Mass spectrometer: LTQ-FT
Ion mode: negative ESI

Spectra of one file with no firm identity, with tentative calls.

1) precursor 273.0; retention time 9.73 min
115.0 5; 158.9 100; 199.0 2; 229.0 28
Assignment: Likely inorganic or metal-containing ion.

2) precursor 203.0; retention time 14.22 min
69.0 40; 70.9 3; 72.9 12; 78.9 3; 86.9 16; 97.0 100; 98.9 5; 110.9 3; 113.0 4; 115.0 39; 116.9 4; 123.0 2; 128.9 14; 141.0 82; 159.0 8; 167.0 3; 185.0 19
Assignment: Likely inorganic or metal-containing ion.

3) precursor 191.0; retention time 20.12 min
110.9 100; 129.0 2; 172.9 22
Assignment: Ion formula probably C6H7O7-.

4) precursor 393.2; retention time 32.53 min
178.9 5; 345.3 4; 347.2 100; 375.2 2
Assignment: Reads as copper adduct ion (CuC18H36NO2S-).
